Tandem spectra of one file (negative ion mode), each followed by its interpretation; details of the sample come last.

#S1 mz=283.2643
283.263=100% [C18H35O2- (precursor)];201.025=52%;111.945=18%;59.014=81% [C2H3O2-]
Assignment: C18H35O2-; most likely C18H36O2 as [M-H]-. No structure assigned. Confidence 0.71. The spectrum may be mixed. Eluted at 542 s. Collision energy 77.
Ranked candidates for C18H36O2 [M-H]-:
Palmityl acetate, CCCCCCCCCCCCCCCCOC(C)=O 0.25
something else 0.75

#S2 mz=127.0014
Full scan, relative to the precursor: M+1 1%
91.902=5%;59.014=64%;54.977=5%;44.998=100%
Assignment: Reads as salt cluster ion (C3H4O4Na-). Confidence 0.97. Eluted at 542 s. Collision energy 77.

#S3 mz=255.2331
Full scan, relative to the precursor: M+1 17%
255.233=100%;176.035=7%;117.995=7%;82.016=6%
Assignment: Composition C16H31O2-; not identified further. This scan alone may not settle the call. Eluted at 542 s. Collision energy 77.

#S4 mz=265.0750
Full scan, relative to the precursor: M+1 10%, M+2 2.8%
154.842=26%;151.982=28%;61.887=27%;59.014=100% [C2H3O2-]
Assignment: Composition C10H17O6S-; not identified further. This scan alone may not settle the call. Confidence 0.91. Eluted at 542 s. Collision energy 77.

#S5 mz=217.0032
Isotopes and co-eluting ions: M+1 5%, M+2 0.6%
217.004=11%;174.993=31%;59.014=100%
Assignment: Losses from the precursor: C2H2O to 174.993. Tentative formulas, best first: C4H11O6P2-, score 0.62. The first would be C4H12O6P2 as [M-H]-. Under C4H11O6P2-: fragment formulas: 174.993 C2H9O5P2-, 59.014 C2H3O2-. Eluted at 543 s. Collision energy 77.

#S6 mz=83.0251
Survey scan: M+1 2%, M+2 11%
83.025=100% [C3H3N2O- (precursor)];68.002=7% [C2N2O-•];59.001=7%;41.015=32%
Assignment: C3H3N2O-; most likely C3H4N2O as [M-H]-. No structure assigned. Confidence 0.73. Eluted at 544 s. Collision energy 77.

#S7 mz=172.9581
154.947=100% [C2H3O4S2- loss of H2O];76.970=31% [CHO2S- loss of CH4O3S];51.015=14%
Assignment: Tentative composition C2H5O5S2-. This scan alone may not settle the call. Confidence 0.85. The spectrum may be mixed. Eluted at 544 s. Collision energy 77.

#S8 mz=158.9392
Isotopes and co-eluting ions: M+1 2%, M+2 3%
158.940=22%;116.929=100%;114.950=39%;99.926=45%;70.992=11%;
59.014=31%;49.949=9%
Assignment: Reads as inorganic or metal-containing ion. Confidence 0.80. Eluted at 545 s. Collision energy 77.

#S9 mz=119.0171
119.017=100% [C4H7O2S- (precursor)];101.007=8% [C4H5OS- loss of H2O];76.970=85% [CHO2S- loss of C3H6];60.975=16% [CHOS- loss of C3H6O];46.931=9%
Assignment: Tentative composition C4H7O2S-. Class: Sulfonyls. Confidence 0.51. Eluted at 546 s. Collision energy 77.

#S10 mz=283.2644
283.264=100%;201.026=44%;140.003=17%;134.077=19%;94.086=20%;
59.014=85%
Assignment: Tentative composition C18H35O2-. The spectrum may be mixed. Eluted at 546 s. Collision energy 77.

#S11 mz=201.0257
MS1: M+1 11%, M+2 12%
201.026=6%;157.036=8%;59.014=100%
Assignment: Tentative formulas, best first: C5H13O4S2-, score 0.48. Eluted at 546 s. Collision energy 77.

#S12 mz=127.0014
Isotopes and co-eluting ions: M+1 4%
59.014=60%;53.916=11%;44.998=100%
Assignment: Reads as salt cluster ion (C3H4O4Na-). Confidence 0.97. Eluted at 546 s. Collision energy 77.

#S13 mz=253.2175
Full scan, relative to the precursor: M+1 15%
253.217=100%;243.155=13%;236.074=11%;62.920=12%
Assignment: Composition C16H29O2-; not identified further. This scan alone may not settle the call. Eluted at 546 s. Collision energy 77.

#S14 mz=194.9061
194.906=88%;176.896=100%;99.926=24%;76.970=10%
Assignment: Reads as inorganic or metal-containing ion. Confidence 0.80. Eluted at 547 s. Collision energy 77.

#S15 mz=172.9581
154.948=100% [C2H3O4S2- loss of H2O];76.970=37% [CHO2S- loss of CH4O3S];60.915=21%
Assignment: Tentative composition C2H5O5S2-. Confidence 0.86. The spectrum may be mixed. Eluted at 547 s. Collision energy 77.

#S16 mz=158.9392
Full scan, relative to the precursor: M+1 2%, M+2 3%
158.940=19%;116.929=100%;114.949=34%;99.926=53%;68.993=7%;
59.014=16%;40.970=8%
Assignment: Reads as inorganic or metal-containing ion. Confidence 0.80. Eluted at 548 s. Collision energy 77.

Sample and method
MS platform: Thermo Orbitrap Exploris 240
Run type: blank
Sample metadata: material: Bacterial cells
Data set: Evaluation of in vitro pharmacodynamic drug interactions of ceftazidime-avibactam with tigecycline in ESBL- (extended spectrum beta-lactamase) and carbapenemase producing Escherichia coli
